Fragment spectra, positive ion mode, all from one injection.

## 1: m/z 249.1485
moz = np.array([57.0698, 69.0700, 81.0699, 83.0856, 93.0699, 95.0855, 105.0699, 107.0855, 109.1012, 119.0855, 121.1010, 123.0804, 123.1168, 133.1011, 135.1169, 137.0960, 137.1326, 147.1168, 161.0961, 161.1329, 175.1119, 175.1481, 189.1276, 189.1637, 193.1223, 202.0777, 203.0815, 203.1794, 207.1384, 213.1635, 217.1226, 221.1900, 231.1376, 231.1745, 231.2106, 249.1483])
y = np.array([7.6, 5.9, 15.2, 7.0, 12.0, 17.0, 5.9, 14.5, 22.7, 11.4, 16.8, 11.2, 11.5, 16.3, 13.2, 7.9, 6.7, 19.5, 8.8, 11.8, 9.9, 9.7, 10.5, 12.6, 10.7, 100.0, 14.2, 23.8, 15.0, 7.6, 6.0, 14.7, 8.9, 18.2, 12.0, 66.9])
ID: The ion is C15H21O3+. Eluted at 601 s.
Annotated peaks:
  249.1483 C15H21O3+ (precursor)
  231.1376 C15H19O2+ loss of H2O
  217.1226 C14H17O2+ loss of CH4O
  207.1384 C13H19O2+ loss of C2H2O
  193.1223 C12H17O2+ loss of C3H4O
  189.1276 C13H17O+ loss of C2H4O2
  175.1481 C13H19+ loss of C2H2O3
  175.1119 C12H15O+ loss of C3H6O2
  161.1329 C12H17+ loss of C3H4O3
  161.0961 C11H13O+ loss of C4H8O2
  147.1168 C11H15+
  137.1326 C10H17+
  137.0960 C9H13O+
  135.1169 C10H15+
  133.1011 C10H13+
  123.1168 C9H15+
  121.1010 C9H13+
  119.0855 C9H11+
  109.1012 C8H13+
  107.0855 C8H11+
  105.0699 C8H9+
  95.0855 C7H11+
  93.0699 C7H9+
  83.0856 C6H11+
  81.0699 C6H9+
  69.0700 C5H9+
  57.0698 C4H9+

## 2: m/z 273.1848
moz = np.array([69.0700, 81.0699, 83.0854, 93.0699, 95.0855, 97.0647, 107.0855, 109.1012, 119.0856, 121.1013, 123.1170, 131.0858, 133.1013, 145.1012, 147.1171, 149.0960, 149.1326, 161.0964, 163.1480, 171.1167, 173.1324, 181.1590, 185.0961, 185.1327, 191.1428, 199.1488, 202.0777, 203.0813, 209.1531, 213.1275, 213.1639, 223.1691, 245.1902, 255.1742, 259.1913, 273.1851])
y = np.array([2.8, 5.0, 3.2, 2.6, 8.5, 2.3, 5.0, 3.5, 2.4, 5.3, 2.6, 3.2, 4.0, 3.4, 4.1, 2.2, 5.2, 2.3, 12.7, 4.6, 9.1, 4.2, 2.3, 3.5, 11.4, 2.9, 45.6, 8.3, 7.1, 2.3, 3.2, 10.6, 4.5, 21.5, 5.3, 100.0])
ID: Likely formula C18H24O2 ([M+H]+, ion C18H25O2+). Eluted at 613 s.
Annotated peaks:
  273.1851 C18H25O2+ (precursor)
  255.1742 C18H23O+ loss of H2O
  245.1902 C17H25O+ loss of CO
  223.1691 C14H23O2+ loss of C4H2
  213.1639 C16H21+ loss of C2H4O2
  213.1275 C15H17O+ loss of C3H8O
  209.1531 C13H21O2+ loss of C5H4
  199.1488 C15H19+ loss of C3H6O2
  191.1428 C13H19O+ loss of C5H6O
  185.1327 C14H17+ loss of C4H8O2
  185.0961 C13H13O+ loss of C5H12O
  181.1590 C12H21O+ loss of C6H4O
  173.1324 C13H17+
  171.1167 C13H15+
  163.1480 C12H19+
  161.0964 C11H13O+
  149.1326 C11H17+
  149.0960 C10H13O+
  147.1171 C11H15+
  145.1012 C11H13+
  133.1013 C10H13+
  131.0858 C10H11+
  123.1170 C9H15+
  121.1013 C9H13+
  119.0856 C9H11+
  109.1012 C8H13+
  107.0855 C8H11+
  97.0647 C6H9O+
  95.0855 C7H11+
  93.0699 C7H9+
  83.0854 C6H11+
  81.0699 C6H9+
  69.0700 C5H9+

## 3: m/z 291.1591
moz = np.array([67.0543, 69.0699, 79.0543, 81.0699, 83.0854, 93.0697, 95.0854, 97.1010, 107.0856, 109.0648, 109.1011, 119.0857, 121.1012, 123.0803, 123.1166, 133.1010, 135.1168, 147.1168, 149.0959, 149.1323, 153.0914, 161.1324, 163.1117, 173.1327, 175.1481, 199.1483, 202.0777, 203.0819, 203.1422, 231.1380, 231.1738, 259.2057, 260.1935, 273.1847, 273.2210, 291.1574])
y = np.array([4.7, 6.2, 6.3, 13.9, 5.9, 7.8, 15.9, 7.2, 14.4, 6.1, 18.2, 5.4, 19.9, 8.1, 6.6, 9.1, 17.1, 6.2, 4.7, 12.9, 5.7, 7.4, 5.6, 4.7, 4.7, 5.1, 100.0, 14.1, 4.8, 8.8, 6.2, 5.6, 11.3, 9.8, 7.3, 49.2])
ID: The ion is C17H23O4+. Eluted at 618 s.

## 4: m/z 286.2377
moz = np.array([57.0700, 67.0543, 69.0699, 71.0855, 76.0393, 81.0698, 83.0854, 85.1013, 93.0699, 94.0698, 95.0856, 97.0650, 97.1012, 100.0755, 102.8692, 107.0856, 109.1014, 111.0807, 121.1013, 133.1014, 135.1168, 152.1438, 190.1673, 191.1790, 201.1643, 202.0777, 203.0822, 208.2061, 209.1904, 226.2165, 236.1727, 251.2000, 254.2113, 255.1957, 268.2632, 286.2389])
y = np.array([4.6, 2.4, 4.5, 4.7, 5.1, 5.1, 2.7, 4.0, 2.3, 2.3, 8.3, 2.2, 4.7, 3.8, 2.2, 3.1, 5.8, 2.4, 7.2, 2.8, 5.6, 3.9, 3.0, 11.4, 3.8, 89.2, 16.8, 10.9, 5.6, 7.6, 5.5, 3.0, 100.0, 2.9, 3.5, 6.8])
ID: Likely formula C16H31NO3 ([M+H]+, ion C16H32NO3+). Eluted at 568 s.
Annotated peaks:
  286.2389 C16H32NO3+ (precursor)
  254.2113 C15H28NO2+ loss of CH4O
  226.2165 C14H28NO+ loss of C2H4O2
  209.1904 C14H25O+ loss of C2H7NO2
  208.2061 C14H26N+ loss of C2H6O3
  191.1790 C14H23+ loss of C2H9NO3
  135.1168 C10H15+
  121.1013 C9H13+
  109.1014 C8H13+
  97.1012 C7H13+
  95.0856 C7H11+
  85.1013 C6H13+
  81.0698 C6H9+
  76.0393 C2H6NO2+
  71.0855 C5H11+
  69.0699 C5H9+
  57.0700 C4H9+

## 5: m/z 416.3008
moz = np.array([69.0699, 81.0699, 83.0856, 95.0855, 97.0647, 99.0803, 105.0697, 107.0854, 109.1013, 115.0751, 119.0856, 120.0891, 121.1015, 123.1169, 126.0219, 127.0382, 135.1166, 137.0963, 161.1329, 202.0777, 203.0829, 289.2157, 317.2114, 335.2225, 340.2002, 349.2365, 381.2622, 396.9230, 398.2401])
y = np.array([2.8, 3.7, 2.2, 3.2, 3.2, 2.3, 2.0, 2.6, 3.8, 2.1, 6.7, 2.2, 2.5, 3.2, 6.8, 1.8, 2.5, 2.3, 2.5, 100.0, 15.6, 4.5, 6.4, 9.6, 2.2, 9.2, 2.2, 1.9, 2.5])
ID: Tentative composition C22H42NO6+. This spectrum alone may not be enough to confirm it. Eluted at 594 s.

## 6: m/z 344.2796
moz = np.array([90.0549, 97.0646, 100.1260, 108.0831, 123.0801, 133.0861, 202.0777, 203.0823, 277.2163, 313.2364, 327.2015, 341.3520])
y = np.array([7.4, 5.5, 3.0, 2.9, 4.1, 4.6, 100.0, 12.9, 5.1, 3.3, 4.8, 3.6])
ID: The ion is C19H38NO4+. This ion alone may not settle the call. Much of the strong signal is not assigned to this ion. Eluted at 637 s.

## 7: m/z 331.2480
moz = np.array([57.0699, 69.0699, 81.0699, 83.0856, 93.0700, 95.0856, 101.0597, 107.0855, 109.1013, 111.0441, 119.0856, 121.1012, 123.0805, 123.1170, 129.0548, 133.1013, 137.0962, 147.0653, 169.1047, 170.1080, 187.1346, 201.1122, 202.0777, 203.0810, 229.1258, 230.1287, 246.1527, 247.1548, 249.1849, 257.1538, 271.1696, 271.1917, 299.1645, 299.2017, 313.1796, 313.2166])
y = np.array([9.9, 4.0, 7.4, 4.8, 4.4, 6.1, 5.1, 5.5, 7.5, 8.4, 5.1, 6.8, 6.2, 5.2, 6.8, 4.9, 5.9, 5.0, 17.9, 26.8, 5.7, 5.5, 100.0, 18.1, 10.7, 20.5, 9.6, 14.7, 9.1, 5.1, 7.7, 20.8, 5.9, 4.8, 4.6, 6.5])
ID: The ion is C18H35O5+. This ion alone may not settle the call. Eluted at 605 s.

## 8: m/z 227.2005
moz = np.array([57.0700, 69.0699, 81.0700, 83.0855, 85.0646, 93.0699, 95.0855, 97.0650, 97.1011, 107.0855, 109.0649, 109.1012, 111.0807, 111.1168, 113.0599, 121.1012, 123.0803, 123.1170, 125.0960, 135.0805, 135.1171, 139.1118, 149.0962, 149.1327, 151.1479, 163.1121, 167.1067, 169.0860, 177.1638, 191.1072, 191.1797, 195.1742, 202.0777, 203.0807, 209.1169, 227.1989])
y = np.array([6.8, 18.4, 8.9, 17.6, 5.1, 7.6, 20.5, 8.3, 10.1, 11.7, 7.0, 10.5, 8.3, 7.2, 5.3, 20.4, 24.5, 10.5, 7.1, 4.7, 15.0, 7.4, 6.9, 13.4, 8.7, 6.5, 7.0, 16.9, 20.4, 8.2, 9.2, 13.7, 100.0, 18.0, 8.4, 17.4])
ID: Likely formula C14H26O2 ([M+H]+, ion C14H27O2+). Eluted at 639 s.
Annotated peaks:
  227.1989 C14H27O2+ (precursor)
  195.1742 C13H23O+ loss of CH4O
  191.1797 C14H23+ loss of 2 H2O
  177.1638 C13H21+ loss of CH6O2
  151.1479 C11H19+ loss of C3H8O2
  149.1327 C11H17+ loss of C3H10O2
  139.1118 C9H15O+ loss of C5H12O
  125.0960 C8H13O+
  123.1170 C9H15+
  121.1012 C9H13+
  113.0599 C6H9O2+
  111.1168 C8H15+
  111.0807 C7H11O+
  109.1012 C8H13+
  109.0649 C7H9O+
  107.0855 C8H11+
  97.1011 C7H13+
  97.0650 C6H9O+
  95.0855 C7H11+
  93.0699 C7H9+
  85.0646 C5H9O+
  83.0855 C6H11+
  81.0700 C6H9+
  69.0699 C5H9+
  57.0700 C4H9+

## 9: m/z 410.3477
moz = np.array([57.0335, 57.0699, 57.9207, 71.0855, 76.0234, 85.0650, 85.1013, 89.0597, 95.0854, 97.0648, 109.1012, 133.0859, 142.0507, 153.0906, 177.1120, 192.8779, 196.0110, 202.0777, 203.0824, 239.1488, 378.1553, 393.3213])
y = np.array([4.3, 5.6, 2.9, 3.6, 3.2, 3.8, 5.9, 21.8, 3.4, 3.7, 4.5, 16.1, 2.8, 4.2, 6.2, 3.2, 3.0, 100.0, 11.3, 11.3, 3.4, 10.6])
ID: Tentative composition C21H48NO6+. Eluted at 623 s.

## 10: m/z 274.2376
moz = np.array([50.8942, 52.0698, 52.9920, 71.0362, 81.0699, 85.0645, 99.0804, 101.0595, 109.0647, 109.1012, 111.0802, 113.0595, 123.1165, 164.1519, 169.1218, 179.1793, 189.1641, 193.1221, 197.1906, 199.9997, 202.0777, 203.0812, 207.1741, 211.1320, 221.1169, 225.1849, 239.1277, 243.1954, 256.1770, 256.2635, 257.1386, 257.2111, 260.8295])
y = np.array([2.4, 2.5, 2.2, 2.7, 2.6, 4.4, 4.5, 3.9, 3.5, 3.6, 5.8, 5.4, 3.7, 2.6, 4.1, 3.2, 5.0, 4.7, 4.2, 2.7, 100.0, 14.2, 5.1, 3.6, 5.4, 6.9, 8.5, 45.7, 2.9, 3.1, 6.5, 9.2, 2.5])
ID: Tentative composition C15H32NO3+. Eluted at 609 s.

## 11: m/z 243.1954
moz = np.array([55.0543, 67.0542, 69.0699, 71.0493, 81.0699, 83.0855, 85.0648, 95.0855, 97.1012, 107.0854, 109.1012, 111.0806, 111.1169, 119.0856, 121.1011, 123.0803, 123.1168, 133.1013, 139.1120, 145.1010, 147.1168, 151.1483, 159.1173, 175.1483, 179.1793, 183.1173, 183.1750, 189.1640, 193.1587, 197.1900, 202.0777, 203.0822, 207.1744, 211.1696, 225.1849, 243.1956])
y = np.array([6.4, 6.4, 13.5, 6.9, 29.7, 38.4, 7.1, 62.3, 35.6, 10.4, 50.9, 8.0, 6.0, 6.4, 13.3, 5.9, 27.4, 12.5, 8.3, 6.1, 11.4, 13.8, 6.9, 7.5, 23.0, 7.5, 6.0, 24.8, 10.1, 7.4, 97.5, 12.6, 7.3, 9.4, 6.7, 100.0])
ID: Likely formula C14H26O3 ([M+H]+, ion C14H27O3+). Eluted at 605 s.
Annotated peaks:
  243.1956 C14H27O3+ (precursor)
  225.1849 C14H25O2+ loss of H2O
  211.1696 C13H23O2+ loss of CH4O
  207.1744 C14H23O+ loss of 2 H2O
  197.1900 C13H25O+ loss of CH2O2
  193.1587 C13H21O+ loss of CH6O2
  189.1640 C14H21+ loss of 3 H2O
  183.1750 C12H23O+ loss of C2H4O2
  179.1793 C13H23+ loss of CH2O2 + H2O
  175.1483 C13H19+ loss of CH8O3
  159.1173 C12H15+ loss of C2H12O3
  151.1483 C11H19+ loss of C3H8O3
  147.1168 C11H15+ loss of C3H12O3
  145.1010 C11H13+ loss of C3H14O3
  139.1120 C9H15O+
  133.1013 C10H13+
  123.1168 C9H15+
  121.1011 C9H13+
  119.0856 C9H11+
  111.1169 C8H15+
  111.0806 C7H11O+
  109.1012 C8H13+
  107.0854 C8H11+
  97.1012 C7H13+
  95.0855 C7H11+
  85.0648 C5H9O+
  83.0855 C6H11+
  81.0699 C6H9+
  71.0493 C4H7O+
  69.0699 C5H9+
  67.0542 C5H7+
  55.0543 C4H7+

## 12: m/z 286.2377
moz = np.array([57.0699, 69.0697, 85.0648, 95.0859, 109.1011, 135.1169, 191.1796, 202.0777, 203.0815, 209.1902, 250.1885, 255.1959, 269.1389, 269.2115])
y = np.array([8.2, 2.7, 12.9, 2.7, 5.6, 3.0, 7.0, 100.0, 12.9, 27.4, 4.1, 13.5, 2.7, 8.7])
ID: Tentative composition C16H32NO3+. Much of the strong signal is not assigned to this ion. Eluted at 606 s.

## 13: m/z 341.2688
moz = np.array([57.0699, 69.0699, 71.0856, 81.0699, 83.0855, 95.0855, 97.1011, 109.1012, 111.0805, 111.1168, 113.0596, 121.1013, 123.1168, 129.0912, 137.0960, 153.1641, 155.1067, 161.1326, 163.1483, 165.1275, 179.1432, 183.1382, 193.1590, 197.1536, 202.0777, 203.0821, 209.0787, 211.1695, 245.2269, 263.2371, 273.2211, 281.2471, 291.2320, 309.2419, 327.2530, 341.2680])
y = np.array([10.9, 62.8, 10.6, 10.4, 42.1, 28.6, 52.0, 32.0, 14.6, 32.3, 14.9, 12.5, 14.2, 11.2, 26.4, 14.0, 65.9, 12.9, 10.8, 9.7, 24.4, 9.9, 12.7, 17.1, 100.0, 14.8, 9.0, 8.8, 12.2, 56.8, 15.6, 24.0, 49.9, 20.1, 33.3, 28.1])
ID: Likely formula C20H36O4 ([M+H]+, ion C20H37O4+). Eluted at 630 s.
Annotated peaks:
  341.2680 C20H37O4+ (precursor)
  327.2530 C19H35O4+ loss of CH2
  309.2419 C19H33O3+ loss of CH4O
  291.2320 C19H31O2+ loss of CH6O2
  281.2471 C18H33O2+ loss of C2H4O2
  273.2211 C19H29O+ loss of CH8O3
  263.2371 C18H31O+ loss of C2H6O3
  245.2269 C18H29+ loss of C2H8O4
  211.1695 C13H23O2+
  197.1536 C12H21O2+
  193.1590 C13H21O+
  183.1382 C11H19O2+
  179.1432 C12H19O+
  165.1275 C11H17O+
  163.1483 C12H19+
  161.1326 C12H17+
  155.1067 C9H15O2+
  153.1641 C11H21+
  137.0960 C9H13O+
  129.0912 C7H13O2+
  123.1168 C9H15+
  121.1013 C9H13+
  113.0596 C6H9O2+
  111.1168 C8H15+
  111.0805 C7H11O+
  109.1012 C8H13+
  97.1011 C7H13+
  95.0855 C7H11+
  83.0855 C6H11+
  81.0699 C6H9+
  71.0856 C5H11+
  69.0699 C5H9+
  57.0699 C4H9+

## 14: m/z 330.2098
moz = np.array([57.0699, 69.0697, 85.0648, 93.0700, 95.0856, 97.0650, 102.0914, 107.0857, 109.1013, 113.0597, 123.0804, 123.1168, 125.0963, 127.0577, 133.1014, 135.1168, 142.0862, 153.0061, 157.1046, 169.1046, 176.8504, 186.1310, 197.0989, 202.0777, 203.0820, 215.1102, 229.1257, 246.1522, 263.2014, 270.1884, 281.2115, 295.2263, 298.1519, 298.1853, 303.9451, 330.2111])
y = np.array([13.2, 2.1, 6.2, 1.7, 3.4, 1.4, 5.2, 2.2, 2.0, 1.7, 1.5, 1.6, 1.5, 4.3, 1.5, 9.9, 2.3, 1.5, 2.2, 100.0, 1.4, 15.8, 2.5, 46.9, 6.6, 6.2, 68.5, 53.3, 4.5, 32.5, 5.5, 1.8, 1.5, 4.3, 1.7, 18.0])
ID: Likely formula C17H31NO3S ([M+H]+, ion C17H32NO3S+). Eluted at 603 s.
Annotated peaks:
  330.2111 C17H32NO3S+ (precursor)
  281.2115 C17H29O3+ loss of H3NS
  270.1884 C15H28NOS+ loss of C2H4O2
  263.2014 C17H27O2+ loss of H5NOS
  246.1522 C12H24NO2S+ loss of C5H8O
  229.1257 C12H21O2S+
  215.1102 C11H19O2S+
  186.1310 C10H20NS+
  169.1046 C10H17S+
  135.1168 C10H15+
  127.0577 C7H11S+
  102.0914 C5H12NO+
  85.0648 C5H9O+
  57.0699 C4H9+

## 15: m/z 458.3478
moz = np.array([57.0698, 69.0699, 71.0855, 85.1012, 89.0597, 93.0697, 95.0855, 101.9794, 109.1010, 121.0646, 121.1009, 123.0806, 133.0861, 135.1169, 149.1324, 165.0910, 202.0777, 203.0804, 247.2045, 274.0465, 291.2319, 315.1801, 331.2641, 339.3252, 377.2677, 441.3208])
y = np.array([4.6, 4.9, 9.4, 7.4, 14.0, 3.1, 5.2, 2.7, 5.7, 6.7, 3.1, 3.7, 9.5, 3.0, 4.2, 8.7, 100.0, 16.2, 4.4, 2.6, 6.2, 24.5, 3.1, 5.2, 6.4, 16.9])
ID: Likely formula C25H44O6 ([M+NH4]+, ion C25H48NO6+). Eluted at 629 s.

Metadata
Listed for the study as a whole: Synechococcus, environmental samples
MS platform: Orbitrap Exploris 480
Preparation in this study: Seawater DOM extracted by PPL SPE, mixed with Synechococcus methanol extract, redissolved in 50% methanol. Hypersil Gold C18 column, water/acetonitrile with 0.1% formic acid gradient, Orbitrap Exploris 480, HESI positive mode, MS2 DDA.
Method: Pos mode, MS2, Orbitrap Exploris 480, C18
Material: DOM extract with low algal extract (5 ug)
Study: DOM Interlab Ring Trial LCMS - Lab 26
Accession: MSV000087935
